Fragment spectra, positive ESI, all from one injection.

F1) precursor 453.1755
(220.9401,34%)  (269.1172,28%)[C17H17O3+]  (315.1231,34%)[C18H19O5+]  (329.1384,34%)[C19H21O5+]
(343.1179,32%)[C19H19O6+]  (347.1487,28%)[C19H23O6+]  (357.1336,28%)[C20H21O6+]  (361.1282,32%)[C19H21O7+]
(375.1431,42%)  (393.1541,35%)[C20H25O8+]  (403.1386,43%)[C21H23O8+]  (421.1473,32%)
(435.1640,33%)  (453.1740,100%)[precursor]
Likely formula C22H28O10 ([M+H]+, ion C22H29O10+). (p = 0.82). Retention time: 6.7 min.

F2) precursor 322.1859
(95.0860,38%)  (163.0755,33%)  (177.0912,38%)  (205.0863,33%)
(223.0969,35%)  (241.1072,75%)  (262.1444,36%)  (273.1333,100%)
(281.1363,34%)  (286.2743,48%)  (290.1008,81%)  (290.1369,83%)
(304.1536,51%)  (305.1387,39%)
Likely formula C14H24O7 ([M+NH4]+, ion C14H28NO7+). Retention time: 6.8 min.

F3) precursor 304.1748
(86.0970,14%)[C5H12N+]  (167.1066,11%)[C10H15O2+]  (177.0911,14%)[C11H13O2+]  (182.1176,20%)[C10H16NO2+]
(205.0858,35%)[C12H13O3+]  (219.1744,100%)  (223.0962,12%)[C12H15O4+]  (227.0912,11%)[C11H15O5+]
(237.1120,61%)[C13H17O4+]  (244.0970,11%)  (255.1225,11%)[C13H19O5+]  (263.1267,15%)
(269.1384,10%)[C14H21O5+]  (272.0923,12%)
Tentative composition C14H26NO6+. (p = 0.54). Retention time: 6.2 min.
Candidates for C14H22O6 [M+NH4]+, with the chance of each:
- CCC(C)(C(=O)CC1C(=O)OC(C)(O)C1C)C(=O)OC 0.10
- other 0.90

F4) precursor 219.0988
(119.0857,6%)[C9H11+]  (131.0856,10%)[C10H11+]  (145.0647,5%)[C10H9O+]  (145.1012,12%)[C11H13+]
(159.0804,20%)[C11H11O+]  (159.1168,15%)  (173.0961,11%)  (173.1325,9%)
(177.0910,9%)[C11H13O2+]  (187.0752,8%)  (191.0702,7%)  (191.1066,10%)
(201.0911,8%)  (219.1001,100%)[precursor]
Likely formula C11H16O3 ([M+Na]+, ion C11H16NaO3+). (p = 0.76). Retention time: 6.2 min.

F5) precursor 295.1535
(175.0755,24%)[C11H11O2+]  (175.1118,23%)[C12H15O+]  (189.0910,25%)[C12H13O2+]  (203.1068,32%)[C13H15O2+]
(217.0861,24%)[C13H13O3+]  (217.1222,32%)[C14H17O2+]  (221.1174,24%)[C13H17O3+]  (235.0963,31%)[C13H15O4+]
(235.1330,34%)[C14H19O3+]  (249.1487,27%)[C15H21O3+]  (263.0914,20%)  (263.1276,40%)[C15H19O4+]
(277.1430,42%)  (295.1530,100%)[precursor]
Likely formula C16H22O5 ([M+H]+, ion C16H23O5+). (p = 0.87). Retention time: 6.9 min.

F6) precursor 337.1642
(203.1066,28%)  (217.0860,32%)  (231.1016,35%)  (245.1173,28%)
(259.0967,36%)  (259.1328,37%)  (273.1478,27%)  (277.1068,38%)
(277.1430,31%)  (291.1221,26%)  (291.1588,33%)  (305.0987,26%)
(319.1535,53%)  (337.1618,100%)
Mass differences fit H2O to 319.1535, CH2O2 to 291.1588, C2H4O2 to 277.1430. No formula scored well. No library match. Retention time: 6.2 min.

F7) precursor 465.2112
(218.0931,100%)  (341.1375,32%)  (355.1178,31%)  (387.1438,37%)[C21H23O7+]
(387.1799,27%)[C22H27O6+]  (405.1541,36%)[C21H25O8+]  (415.1376,33%)  (415.1732,32%)
(419.1704,32%)[C22H27O8+]  (429.1917,35%)[C24H29O7+]  (433.1493,41%)  (447.1653,39%)
(447.2015,49%)[C24H31O8+]  (465.2112,94%)[precursor]
Tentative composition C24H33O9+. (p = 0.79). Retention time: 6.9 min.

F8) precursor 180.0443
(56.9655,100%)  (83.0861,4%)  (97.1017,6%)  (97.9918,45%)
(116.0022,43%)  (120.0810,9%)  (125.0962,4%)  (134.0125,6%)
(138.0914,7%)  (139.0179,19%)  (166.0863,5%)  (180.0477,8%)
Probably not a sample metabolite as such: calcium adduct ion, CaC6H10N3O+. (p = 0.90). Retention time: 6.3 min.

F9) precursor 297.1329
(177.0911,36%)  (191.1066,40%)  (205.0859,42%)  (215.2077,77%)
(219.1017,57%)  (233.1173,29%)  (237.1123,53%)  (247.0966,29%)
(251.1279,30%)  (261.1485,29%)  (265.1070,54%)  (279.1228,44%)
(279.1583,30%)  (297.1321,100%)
Mass differences fit H2O to 279.1228, CH4O to 265.1070, CH2O2 to 251.1279, C2H4O2 to 237.1123. No formula scored well. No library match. Retention time: 6.3 min.

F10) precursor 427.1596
(109.0651,29%)[C7H9O+]  (214.9657,69%)  (214.9789,100%)  (271.0960,33%)
(289.1066,51%)  (303.1225,29%)[C17H19O5+]  (317.1020,36%)[C17H17O6+]  (331.1177,49%)[C18H19O6+]
(331.1526,29%)  (335.1114,31%)  (349.1270,53%)  (377.1234,55%)[C19H21O8+]
(395.1333,46%)[C19H23O9+]  (409.1506,31%)[C20H25O9+]
Likely formula C20H26O10 ([M+H]+, ion C20H27O10+). (p = 0.93). Retention time: 6.3 min.

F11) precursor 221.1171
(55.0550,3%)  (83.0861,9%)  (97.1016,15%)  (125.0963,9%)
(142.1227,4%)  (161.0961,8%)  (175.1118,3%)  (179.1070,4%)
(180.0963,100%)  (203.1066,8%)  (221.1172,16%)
The ion is C13H17O3+. Some main peaks are unassigned, so the spectrum may be mixed. Retention time: 6.3 min.

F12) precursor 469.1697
(313.1065,42%)  (331.1173,46%)[C18H19O6+]  (359.1126,67%)[C19H19O7+]  (363.1422,53%)
(373.1280,43%)[C20H21O7+]  (373.1644,53%)[C21H25O6+]  (377.1227,49%)[C19H21O8+]  (391.1375,62%)
(405.1170,38%)  (419.1325,77%)  (433.1847,40%)  (437.1440,45%)[C21H25O10+]
(451.1601,52%)[C22H27O10+]  (469.1688,100%)[precursor]
Tentative composition C22H29O11+. (p = 0.75). Retention time: 6.0 min.

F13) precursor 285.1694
(95.0496,53%)[C6H7O+]  (165.0911,32%)[C10H13O2+]  (175.0753,38%)  (179.1066,45%)[C11H15O2+]
(193.0860,56%)  (207.1015,65%)[C12H15O3+]  (215.8184,100%)  (225.0909,36%)
(225.1121,55%)[C12H17O4+]  (225.1272,37%)  (235.0967,38%)  (235.1327,45%)[C14H19O3+]
(253.1075,77%)  (267.1591,31%)[C15H23O4+]
Likely formula C15H24O5 ([M+H]+, ion C15H25O5+). (p = 0.87). Retention time: 6.6 min.

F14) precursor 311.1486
(191.1068,38%)[C12H15O2+]  (205.0862,38%)[C12H13O3+]  (205.1223,40%)[C13H17O2+]  (219.0063,36%)
(219.1019,48%)[C13H15O3+]  (233.0811,35%)[C13H13O4+]  (233.1172,71%)[C14H17O3+]  (251.0901,73%)
(251.1278,54%)[C14H19O4+]  (261.1122,43%)[C15H17O4+]  (265.1434,42%)[C15H21O4+]  (279.1220,64%)
(293.1380,65%)[C16H21O5+]  (311.1479,100%)[precursor]
Likely formula C16H22O6 ([M+H]+, ion C16H23O6+). (p = 0.91). Retention time: 6.0 min.

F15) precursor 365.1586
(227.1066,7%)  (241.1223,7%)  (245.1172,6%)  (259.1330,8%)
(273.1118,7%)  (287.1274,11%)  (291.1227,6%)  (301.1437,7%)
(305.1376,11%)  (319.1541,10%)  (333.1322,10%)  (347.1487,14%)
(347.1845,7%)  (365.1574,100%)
Mass differences fit H2O to 347.1487, CH2O2 to 319.1541, C2H4O2 to 305.1376, CH2O2 + H2O to 301.1437. No formula scored well. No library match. Retention time: 6.6 min.

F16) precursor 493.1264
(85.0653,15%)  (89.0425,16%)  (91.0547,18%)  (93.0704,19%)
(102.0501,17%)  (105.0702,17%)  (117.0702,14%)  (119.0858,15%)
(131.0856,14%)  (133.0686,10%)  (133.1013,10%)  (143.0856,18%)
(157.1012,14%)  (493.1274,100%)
Low-mass fragments fit 157.1012 C12H13+, 143.0856 C11H11+, 133.1013 C10H13+, 131.0856 C10H11+, 119.0858 C9H11+, 117.0702 C9H9+, 105.0702 C8H9+, 93.0704 C7H9+, 91.0547 C7H7+, 85.0653 C5H9O+. Possible markers: 91.0547 (benzyl or tropylium). Tentative formulas, best first: C22H25N2O9S+ 0.09. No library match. Retention time: 6.6 min.

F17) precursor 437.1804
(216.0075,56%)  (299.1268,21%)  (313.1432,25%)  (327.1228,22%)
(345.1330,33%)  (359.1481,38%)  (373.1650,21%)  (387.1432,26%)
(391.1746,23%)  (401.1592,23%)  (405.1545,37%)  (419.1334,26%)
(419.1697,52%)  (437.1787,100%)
Mass differences fit CH4O to 405.1545, CH2O2 + H2O to 373.1650. No formula scored well. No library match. Retention time: 6.4 min.

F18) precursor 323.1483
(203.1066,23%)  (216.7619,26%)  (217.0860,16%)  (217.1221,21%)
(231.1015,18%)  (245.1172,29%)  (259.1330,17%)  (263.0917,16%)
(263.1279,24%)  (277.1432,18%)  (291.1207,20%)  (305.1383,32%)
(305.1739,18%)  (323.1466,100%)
Mass differences fit H2O to 305.1383, CH2O2 to 277.1432, C2H4O2 to 263.1279, CH2O2 + H2O to 259.1330. No formula scored well. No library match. Retention time: 6.3 min.

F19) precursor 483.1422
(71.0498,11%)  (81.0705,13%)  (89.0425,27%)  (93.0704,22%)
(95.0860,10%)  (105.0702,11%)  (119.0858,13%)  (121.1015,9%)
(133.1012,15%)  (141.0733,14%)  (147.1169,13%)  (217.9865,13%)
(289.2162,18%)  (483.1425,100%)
Low-mass fragments fit 147.1169 C11H15+, 133.1012 C10H13+, 121.1015 C9H13+, 119.0858 C9H11+, 105.0702 C8H9+, 95.0860 C7H11+, 93.0704 C7H9+, 81.0705 C6H9+, 71.0498 C4H7O+. No formula scored well. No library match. Retention time: 6.9 min.

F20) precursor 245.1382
(93.0704,8%)[C7H9+]  (107.0859,18%)[C8H11+]  (121.1014,9%)[C9H13+]  (125.0963,22%)[C8H13O+]
(135.0805,16%)[C9H11O+]  (153.0910,100%)[C9H13O2+]  (163.0754,4%)[C10H11O2+]  (167.1067,10%)[C10H15O2+]
(171.1016,5%)[C9H15O3+]  (181.0859,42%)[C10H13O3+]  (185.1172,6%)[C10H17O3+]  (199.0965,29%)[C10H15O4+]
(213.1121,15%)[C11H17O4+]  (245.1383,19%)[precursor]
[M+H]+ of C12H20O5; a weak lead is dimethyl 4-oxodecanedioate, COC(=O)CCCCCC(=O)CCC(=O)OC or something close to it. (p = 0.52). Retention time: 6.8 min.
Candidates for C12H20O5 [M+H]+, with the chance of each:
- dimethyl 4-oxodecanedioate, COC(=O)CCCCCC(=O)CCC(=O)OC 0.38
- dimethyl 5-oxodecanedioate, COC(=O)CCCCC(=O)CCCC(=O)OC 0.04
- dimethyl 2-(3-oxobutyl)hexanedioate, COC(=O)CCCC(CCC(C)=O)C(=O)OC 0.03
- other 0.55

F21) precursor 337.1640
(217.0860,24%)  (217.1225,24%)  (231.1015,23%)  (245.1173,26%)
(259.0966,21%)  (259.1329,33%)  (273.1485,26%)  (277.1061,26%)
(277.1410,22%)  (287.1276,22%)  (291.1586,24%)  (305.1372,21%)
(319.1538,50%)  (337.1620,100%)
Mass differences fit H2O to 319.1538, CH2O2 to 291.1586, CH2O2 + H2O to 273.1485. No formula scored well. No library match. Retention time: 6.8 min.

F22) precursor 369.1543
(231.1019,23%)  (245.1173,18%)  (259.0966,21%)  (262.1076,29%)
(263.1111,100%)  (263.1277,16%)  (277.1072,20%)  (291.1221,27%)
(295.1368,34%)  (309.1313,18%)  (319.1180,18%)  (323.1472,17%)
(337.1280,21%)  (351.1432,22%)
Likely formula C18H24O8 ([M+H]+, ion C18H25O8+). Retention time: 6.6 min.

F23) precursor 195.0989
(107.0859,13%)[C8H11+]  (121.0650,10%)[C8H9O+]  (121.1014,9%)[C9H13+]  (131.0543,7%)
(135.0805,35%)[C9H11O+]  (135.1169,11%)  (137.0961,13%)[C9H13O+]  (138.0663,6%)
(149.0961,7%)  (153.0909,6%)[C9H13O2+]  (163.0753,15%)  (177.0911,8%)
(177.1273,8%)  (195.0999,100%)[precursor]
Likely formula C9H16O3 ([M+Na]+, ion C9H16NaO3+). This ion alone may not settle the call. (p = 0.89). Retention time: 6.1 min.

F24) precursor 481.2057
(371.1124,52%)  (375.1443,51%)[C20H23O7+]  (385.1282,61%)[C21H21O7+]  (385.1637,61%)
(403.1385,73%)[C21H23O8+]  (421.1495,50%)[C21H25O9+]  (431.1333,50%)  (431.1696,49%)[C23H27O8+]
(445.1859,49%)[C24H29O8+]  (449.1441,60%)  (449.1817,48%)[C23H29O9+]  (463.1600,53%)
(463.1962,53%)[C24H31O9+]  (481.2063,100%)[precursor]
Likely formula C24H32O10 ([M+H]+, ion C24H33O10+). (p = 0.81). Retention time: 6.3 min.

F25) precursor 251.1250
(111.0444,11%)[C6H7O2+]  (135.0805,6%)[C9H11O+]  (145.1012,8%)[C11H13+]  (149.0963,9%)[C10H13O+]
(163.0754,9%)[C10H11O2+]  (173.0963,10%)[C12H13O+]  (177.0910,10%)[C11H13O2+]  (187.1116,7%)
(191.0706,13%)  (191.1067,23%)[C12H15O2+]  (205.1223,18%)  (219.1018,11%)
(233.1173,16%)  (251.1266,100%)[precursor]
Likely formula C12H20O4 ([M+Na]+, ion C12H20NaO4+). (p = 0.86). Retention time: 6.3 min.

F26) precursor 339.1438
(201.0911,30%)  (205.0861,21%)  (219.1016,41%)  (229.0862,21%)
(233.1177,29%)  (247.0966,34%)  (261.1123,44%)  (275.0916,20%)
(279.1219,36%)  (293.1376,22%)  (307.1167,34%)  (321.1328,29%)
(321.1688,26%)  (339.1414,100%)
No formula scored well. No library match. Retention time: 6.6 min.

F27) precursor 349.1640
(81.0705,20%)[C6H9+]  (215.1065,16%)[C14H15O2+]  (229.1222,20%)[C15H17O2+]  (243.1017,23%)[C15H15O3+]
(243.1380,19%)[C16H19O2+]  (257.1170,17%)[C16H17O3+]  (271.1325,23%)[C17H19O3+]  (285.1481,18%)
(289.1060,19%)  (289.1430,29%)[C17H21O4+]  (303.1587,29%)[C18H23O4+]  (317.1358,18%)
(331.1535,37%)  (349.1637,100%)[precursor]
Likely formula C19H24O6 ([M+H]+, ion C19H25O6+). (p = 0.72). Retention time: 6.4 min.

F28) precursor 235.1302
(119.0858,5%)[C9H11+]  (133.1013,6%)[C10H13+]  (147.0804,7%)[C10H11O+]  (147.1169,6%)[C11H15+]
(161.0962,9%)[C11H13O+]  (175.0754,16%)  (175.1118,12%)[C12H15O+]  (189.0912,8%)
(189.1274,8%)  (203.0705,8%)  (207.1016,5%)  (217.0859,5%)
(217.1223,9%)  (235.1311,100%)[precursor]
Likely formula C12H20O3 ([M+Na]+, ion C12H20NaO3+). This scan alone may not settle the call. (p = 0.81). Retention time: 6.5 min.

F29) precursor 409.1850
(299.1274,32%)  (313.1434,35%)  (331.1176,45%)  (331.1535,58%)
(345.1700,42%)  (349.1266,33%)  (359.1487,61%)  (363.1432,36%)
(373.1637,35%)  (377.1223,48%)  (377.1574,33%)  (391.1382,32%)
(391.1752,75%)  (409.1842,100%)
Mass differences fit H2O to 391.1752, C2H6O to 363.1432, CH2O2 + H2O to 345.1700. No formula scored well. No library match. Retention time: 6.5 min.

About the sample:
Source given for the study: environmental samples
This injection: material: algae extract 5% in marine DOM; method: laboratory 8; extract: PPL solid-phase extraction
Title: DOM LC-MS/MS Interlab Comparison 2020 COMPILED Dataset
MassIVE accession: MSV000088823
